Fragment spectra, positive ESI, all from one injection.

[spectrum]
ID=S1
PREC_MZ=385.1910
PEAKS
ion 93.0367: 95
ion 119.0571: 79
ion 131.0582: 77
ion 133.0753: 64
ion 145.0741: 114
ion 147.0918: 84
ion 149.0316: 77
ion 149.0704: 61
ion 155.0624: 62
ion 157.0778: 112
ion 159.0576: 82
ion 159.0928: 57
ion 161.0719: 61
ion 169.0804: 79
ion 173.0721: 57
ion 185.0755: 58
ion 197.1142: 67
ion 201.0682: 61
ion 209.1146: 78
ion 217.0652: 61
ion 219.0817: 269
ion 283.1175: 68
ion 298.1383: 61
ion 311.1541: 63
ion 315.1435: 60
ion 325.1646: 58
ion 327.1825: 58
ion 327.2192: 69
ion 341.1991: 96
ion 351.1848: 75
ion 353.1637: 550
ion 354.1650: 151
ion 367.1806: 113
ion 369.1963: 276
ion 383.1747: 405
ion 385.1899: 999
Losses from the precursor: H2O to 367.1806, CH4O to 353.1637. Formula candidates: C17H29N4O4S+ 0.14. Retention time: 4.0 min.

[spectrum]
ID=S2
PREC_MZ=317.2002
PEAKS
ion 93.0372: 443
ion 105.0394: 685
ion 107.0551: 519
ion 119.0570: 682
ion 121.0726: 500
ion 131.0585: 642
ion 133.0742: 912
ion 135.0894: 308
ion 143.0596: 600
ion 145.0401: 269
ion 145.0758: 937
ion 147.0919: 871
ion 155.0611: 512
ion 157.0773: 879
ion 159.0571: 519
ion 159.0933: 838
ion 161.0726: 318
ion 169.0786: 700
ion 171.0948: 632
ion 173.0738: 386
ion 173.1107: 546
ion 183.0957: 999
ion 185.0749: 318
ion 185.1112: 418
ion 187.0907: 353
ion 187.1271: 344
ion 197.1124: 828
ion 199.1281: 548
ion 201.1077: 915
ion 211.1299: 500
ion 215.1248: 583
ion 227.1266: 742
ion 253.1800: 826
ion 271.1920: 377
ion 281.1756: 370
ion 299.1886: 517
Losses from the precursor: H2O to 299.1886. Low-mass fragments fit 145.0758 C9H9N2+. Retention time: 4.0 min.

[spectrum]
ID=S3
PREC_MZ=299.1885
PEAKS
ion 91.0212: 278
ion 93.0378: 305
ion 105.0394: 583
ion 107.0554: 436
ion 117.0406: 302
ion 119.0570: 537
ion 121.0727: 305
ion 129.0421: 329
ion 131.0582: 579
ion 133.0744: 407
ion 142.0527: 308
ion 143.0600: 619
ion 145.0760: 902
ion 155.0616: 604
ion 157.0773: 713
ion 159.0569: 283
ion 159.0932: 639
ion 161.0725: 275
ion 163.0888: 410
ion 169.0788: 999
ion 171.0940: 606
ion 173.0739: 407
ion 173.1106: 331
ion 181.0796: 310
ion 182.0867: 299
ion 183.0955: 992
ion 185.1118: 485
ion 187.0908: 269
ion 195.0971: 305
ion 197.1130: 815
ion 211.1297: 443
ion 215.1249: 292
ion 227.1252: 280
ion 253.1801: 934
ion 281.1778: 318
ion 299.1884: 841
Losses from the precursor: H2O to 281.1778. Low-mass fragments fit 145.0760 C9H9N2+. Retention time: 4.1 min.

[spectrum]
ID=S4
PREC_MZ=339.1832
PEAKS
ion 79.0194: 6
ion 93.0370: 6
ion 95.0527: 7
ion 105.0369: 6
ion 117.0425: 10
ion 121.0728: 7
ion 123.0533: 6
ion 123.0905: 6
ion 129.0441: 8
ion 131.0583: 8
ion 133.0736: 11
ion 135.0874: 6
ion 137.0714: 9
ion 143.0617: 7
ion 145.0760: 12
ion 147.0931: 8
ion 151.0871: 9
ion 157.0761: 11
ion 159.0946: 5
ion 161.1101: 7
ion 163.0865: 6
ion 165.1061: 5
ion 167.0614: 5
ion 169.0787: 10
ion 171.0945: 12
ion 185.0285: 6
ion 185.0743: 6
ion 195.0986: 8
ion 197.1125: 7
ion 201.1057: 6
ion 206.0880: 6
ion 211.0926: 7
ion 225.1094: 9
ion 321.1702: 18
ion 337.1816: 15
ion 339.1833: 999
Ion formula probably C19H23N4O2+. A better scan would help confirm this. Retention time: 4.2 min.

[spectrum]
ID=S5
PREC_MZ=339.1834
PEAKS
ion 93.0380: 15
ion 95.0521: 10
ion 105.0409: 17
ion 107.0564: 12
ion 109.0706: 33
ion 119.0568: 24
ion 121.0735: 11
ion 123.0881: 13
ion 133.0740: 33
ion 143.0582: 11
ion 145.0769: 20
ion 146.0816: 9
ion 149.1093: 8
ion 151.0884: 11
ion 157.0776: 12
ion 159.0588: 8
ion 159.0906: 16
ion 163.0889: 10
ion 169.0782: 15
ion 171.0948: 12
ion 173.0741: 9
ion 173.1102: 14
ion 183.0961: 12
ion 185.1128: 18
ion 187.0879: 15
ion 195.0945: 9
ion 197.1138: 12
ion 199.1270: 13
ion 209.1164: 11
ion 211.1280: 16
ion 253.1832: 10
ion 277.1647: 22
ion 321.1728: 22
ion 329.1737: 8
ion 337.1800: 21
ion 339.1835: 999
Losses from the precursor: H2O to 321.1728. Ion formula probably C19H23N4O2+. A better scan would help confirm this. Retention time: 4.2 min.

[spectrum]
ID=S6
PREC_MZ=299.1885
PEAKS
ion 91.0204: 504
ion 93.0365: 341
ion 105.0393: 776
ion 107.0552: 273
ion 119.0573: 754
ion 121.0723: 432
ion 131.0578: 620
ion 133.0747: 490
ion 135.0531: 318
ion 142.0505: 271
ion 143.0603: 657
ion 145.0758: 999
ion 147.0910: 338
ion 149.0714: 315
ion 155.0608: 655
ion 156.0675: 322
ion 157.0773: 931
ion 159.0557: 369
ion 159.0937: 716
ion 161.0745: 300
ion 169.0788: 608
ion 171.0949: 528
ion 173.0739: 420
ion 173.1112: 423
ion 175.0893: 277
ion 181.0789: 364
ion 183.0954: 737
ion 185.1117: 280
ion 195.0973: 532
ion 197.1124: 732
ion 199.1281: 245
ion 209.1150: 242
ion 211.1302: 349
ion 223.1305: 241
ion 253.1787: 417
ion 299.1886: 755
Low-mass fragments fit 155.0608 C10H7N2+, 143.0603 C9H7N2+. Retention time: 4.2 min.

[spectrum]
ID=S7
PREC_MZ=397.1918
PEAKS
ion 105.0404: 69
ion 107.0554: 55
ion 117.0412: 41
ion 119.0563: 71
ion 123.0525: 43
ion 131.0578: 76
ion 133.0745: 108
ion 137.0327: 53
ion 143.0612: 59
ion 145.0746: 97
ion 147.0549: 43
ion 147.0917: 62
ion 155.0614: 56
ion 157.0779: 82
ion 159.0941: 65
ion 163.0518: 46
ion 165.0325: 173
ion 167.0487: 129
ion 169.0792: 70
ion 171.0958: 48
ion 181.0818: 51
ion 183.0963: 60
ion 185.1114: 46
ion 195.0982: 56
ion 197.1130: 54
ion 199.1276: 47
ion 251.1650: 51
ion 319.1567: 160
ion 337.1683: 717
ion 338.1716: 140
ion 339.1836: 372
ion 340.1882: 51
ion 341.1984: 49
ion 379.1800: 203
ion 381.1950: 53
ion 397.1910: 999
Losses from the precursor: H2O to 379.1800. Retention time: 4.3 min.

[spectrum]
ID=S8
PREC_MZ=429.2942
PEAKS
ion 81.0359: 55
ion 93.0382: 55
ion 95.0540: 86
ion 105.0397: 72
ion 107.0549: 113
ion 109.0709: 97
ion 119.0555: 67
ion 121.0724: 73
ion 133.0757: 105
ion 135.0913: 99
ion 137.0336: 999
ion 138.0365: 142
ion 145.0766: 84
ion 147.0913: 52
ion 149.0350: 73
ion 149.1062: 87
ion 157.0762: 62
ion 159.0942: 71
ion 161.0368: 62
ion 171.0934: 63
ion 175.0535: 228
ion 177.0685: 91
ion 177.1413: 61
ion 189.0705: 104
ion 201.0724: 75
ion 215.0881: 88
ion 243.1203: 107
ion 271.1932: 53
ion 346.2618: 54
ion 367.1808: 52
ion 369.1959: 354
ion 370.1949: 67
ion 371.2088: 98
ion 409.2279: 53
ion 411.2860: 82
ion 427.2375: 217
Low-mass fragments fit 145.0766 C9H9N2+, 135.0913 C8H11N2+, 133.0757 C8H9N2+. Retention time: 4.3 min.

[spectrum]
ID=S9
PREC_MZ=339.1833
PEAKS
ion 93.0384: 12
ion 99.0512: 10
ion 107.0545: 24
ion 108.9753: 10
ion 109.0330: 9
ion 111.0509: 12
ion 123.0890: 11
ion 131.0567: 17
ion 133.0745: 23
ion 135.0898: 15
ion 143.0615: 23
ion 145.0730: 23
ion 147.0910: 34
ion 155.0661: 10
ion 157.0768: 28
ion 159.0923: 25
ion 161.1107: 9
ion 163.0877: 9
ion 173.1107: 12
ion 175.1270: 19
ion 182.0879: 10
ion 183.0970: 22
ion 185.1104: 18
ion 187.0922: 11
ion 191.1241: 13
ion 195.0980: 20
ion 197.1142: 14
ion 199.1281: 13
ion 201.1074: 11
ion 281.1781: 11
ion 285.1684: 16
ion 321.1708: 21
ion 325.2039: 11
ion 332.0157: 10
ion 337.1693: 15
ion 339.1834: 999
Ion formula probably C19H23N4O2+. A better scan would help confirm this. Retention time: 4.3 min.

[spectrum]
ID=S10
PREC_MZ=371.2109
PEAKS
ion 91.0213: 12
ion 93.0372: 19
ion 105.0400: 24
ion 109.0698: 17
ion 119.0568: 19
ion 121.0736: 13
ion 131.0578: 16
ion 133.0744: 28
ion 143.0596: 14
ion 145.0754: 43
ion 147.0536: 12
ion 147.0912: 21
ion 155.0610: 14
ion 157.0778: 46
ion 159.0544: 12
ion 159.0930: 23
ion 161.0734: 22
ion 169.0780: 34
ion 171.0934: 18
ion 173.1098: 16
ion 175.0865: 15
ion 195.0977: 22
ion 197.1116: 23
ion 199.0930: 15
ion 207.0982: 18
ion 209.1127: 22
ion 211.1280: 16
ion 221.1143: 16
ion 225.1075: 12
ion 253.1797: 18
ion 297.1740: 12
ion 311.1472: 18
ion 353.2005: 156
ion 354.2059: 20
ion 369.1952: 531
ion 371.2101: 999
Losses from the precursor: H2O to 353.2005. Low-mass fragments fit 145.0754 C9H9N2+. Formula candidates: C18H32N2O4P+ 0.23. Retention time: 4.4 min.

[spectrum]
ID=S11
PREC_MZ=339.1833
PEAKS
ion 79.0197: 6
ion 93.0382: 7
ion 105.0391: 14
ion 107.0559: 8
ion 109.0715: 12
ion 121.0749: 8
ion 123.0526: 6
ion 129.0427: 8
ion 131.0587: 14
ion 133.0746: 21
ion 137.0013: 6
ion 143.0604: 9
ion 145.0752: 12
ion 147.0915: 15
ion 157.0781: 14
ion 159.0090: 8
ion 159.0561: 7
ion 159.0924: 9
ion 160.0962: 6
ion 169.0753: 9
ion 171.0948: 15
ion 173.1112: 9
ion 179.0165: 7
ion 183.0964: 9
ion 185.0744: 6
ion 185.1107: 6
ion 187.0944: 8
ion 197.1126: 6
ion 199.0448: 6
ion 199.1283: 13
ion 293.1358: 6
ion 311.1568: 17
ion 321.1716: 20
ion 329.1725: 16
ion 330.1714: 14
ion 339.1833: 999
Losses from the precursor: H2O to 321.1716. Ion formula probably C19H23N4O2+. A better scan would help confirm this. Retention time: 4.4 min.

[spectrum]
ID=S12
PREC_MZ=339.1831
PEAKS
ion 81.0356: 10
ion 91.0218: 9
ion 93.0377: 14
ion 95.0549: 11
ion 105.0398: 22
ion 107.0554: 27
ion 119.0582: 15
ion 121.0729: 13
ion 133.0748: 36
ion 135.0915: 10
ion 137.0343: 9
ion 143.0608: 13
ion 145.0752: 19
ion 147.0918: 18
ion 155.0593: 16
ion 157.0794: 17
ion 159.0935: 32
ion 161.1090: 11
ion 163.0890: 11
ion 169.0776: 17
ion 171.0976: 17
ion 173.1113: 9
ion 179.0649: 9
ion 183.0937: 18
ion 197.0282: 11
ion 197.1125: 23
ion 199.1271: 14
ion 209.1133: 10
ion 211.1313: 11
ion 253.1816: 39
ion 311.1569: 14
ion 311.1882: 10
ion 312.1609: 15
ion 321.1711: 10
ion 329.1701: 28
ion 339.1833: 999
Losses from the precursor: H2O to 321.1711, CO to 311.1882. Ion formula probably C19H23N4O2+. A better scan would help confirm this. Retention time: 4.5 min.

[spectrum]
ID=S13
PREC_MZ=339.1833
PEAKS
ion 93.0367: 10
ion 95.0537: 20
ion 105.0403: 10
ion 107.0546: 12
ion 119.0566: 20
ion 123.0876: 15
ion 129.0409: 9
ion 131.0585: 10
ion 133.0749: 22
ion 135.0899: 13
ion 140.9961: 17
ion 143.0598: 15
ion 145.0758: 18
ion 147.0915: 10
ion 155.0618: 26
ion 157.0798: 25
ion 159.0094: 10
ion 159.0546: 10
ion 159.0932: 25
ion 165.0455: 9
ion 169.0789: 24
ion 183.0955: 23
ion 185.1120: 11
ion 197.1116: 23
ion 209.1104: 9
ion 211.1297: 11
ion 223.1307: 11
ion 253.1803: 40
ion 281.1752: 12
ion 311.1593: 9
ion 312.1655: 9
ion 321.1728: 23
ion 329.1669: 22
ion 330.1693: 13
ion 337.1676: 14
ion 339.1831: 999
Losses from the precursor: H2O to 321.1728. Ion formula probably C19H23N4O2+. A better scan would help confirm this. Retention time: 4.5 min.

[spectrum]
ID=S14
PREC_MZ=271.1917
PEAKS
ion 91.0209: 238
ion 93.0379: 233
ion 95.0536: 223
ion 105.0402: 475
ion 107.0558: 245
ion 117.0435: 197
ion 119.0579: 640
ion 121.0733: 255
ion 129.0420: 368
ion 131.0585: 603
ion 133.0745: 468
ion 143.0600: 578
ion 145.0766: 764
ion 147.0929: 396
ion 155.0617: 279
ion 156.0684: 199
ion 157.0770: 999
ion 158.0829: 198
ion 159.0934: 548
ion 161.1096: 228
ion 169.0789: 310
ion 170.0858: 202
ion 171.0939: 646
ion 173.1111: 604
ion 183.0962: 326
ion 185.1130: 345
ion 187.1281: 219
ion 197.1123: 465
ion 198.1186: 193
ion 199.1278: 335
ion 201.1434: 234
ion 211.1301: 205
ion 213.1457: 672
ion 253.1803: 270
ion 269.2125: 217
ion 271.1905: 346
Losses from the precursor: H2O to 253.1803. Low-mass fragments fit 145.0766 C9H9N2+, 143.0600 C9H7N2+. Retention time: 4.5 min.

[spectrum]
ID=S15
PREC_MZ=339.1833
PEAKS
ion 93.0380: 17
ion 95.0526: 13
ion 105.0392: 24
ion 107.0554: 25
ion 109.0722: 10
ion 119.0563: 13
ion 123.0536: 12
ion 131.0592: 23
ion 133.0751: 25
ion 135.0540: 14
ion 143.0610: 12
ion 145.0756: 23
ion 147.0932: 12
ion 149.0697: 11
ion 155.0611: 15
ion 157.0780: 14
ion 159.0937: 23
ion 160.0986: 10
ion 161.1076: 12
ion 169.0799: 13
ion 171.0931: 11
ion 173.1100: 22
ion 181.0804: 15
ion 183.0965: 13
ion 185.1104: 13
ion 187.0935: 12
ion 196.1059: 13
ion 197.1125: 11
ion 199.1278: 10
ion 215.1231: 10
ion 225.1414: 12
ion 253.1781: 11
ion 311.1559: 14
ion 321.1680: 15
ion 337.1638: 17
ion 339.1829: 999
Ion formula probably C19H23N4O2+. A better scan would help confirm this. Retention time: 4.5 min.

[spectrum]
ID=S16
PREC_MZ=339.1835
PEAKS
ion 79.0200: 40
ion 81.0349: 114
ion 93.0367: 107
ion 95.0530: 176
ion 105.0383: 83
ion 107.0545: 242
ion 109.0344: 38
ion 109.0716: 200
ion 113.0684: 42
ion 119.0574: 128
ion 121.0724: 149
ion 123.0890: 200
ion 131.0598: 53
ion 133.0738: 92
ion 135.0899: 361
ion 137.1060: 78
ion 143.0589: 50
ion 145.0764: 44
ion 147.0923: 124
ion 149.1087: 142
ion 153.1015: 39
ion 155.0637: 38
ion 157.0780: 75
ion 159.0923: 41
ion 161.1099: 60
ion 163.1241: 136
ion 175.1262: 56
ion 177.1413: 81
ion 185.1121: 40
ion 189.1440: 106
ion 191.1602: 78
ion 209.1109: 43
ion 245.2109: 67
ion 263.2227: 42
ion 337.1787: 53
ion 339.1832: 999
Ion formula probably C19H23N4O2+. A better scan would help confirm this. Retention time: 4.6 min.

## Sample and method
Sample origin: Sarcophyton glaucum
Acquired on: maXis
This injection: method: C18 reverse phase, ESI positive, maXis; genotype: clade F; latitude and longitude as deposited: 7.27 N, 134.53 E; material: soft coral tissue, dried; extract: dichloromethane-methanol (1:1)
Project: Sarcophyton coral samples from Palau
